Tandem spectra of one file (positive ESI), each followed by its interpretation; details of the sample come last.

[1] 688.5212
{85.101, 120} = C6H13+
{89.060, 746} = C4H9O2+
{102.069, 212}
{117.092, 135}
{133.086, 712}
{177.115, 450}
{199.123, 135}
{221.141, 127}
{227.204, 155}
{303.229, 173}
{307.264, 193} = C20H35O2+
{671.489, 140} = C34H71O12+ loss of NH3
{685.467, 124}
{688.521, 1000} = C34H74NO12+ (precursor)
Call: Ion formula probably C34H74NO12+. RT 6.5 min.

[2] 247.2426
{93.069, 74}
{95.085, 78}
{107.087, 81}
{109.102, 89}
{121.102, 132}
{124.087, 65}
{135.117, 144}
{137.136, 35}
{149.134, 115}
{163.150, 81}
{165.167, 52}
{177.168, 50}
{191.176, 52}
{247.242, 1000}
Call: Ion formula C18H31+; adduct and structure open. A better scan would help confirm this. RT 6.5 min.

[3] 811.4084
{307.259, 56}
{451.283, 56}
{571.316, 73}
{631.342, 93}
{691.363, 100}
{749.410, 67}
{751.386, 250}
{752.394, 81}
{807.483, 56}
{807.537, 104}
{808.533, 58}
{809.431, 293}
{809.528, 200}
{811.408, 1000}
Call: Ion formula probably C39H64NaO16+. A better scan would help confirm this. RT 6.5 min.

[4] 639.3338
{89.060, 72} = C4H9O2+
{133.086, 107}
{177.111, 64}
{227.200, 68} = C14H27O2+
{257.227, 68} = C19H29+
{339.223, 79}
{399.249, 67} = C23H36NaO4+
{459.270, 83} = C25H40NaO6+
{517.319, 52} = C23H49O12+
{519.289, 126} = C27H44NaO8+
{520.298, 48} = C27H45NaO8+•
{579.314, 212} = C29H48NaO10+ loss of C2H4O2
{637.357, 219}
{639.334, 1000} = C31H52NaO12+ (precursor)
Call: Ion formula probably C31H52NaO12+. A better scan would help confirm this. RT 6.5 min.

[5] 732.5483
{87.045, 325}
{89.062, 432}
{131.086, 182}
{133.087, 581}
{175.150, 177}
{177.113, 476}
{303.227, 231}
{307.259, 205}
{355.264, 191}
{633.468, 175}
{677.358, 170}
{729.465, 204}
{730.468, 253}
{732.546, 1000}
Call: Ion formula probably C36H78NO13+. RT 6.5 min.

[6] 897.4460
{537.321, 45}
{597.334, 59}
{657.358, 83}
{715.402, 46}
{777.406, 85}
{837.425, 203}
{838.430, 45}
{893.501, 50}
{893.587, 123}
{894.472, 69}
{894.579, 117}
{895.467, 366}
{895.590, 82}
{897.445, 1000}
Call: Ion formula probably C43H70NaO18+. A better scan would help confirm this. RT 6.5 min.

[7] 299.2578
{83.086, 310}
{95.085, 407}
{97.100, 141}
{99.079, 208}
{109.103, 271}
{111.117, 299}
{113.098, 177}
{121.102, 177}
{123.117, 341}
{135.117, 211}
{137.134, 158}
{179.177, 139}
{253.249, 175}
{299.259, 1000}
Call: Ion formula C18H35O3+; adduct and structure open. RT 6.5 min.

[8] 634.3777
{133.086, 256}
{175.149, 226}
{177.114, 261}
{257.225, 839} = C19H29+
{258.226, 270}
{337.270, 222}
{339.227, 330}
{497.315, 260} = C30H43NO5+•
{517.313, 273} = C30H45O7+
{557.332, 1000} = C29H49O10+ loss of C2H7NO2
{579.313, 196}
{631.437, 527}
{632.455, 248}
{634.383, 386} = C31H56NO12+ (precursor)
Call: Ion formula probably C31H56NO12+. This ion alone may not settle the call. RT 6.5 min.

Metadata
Organism: Homo sapiens
Mass spectrometer: maXis
Study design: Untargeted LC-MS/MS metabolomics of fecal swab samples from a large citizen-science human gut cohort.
Material: feces
Extract: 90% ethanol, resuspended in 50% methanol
Project: AmericanGut3K dataset
Tags: Fecal
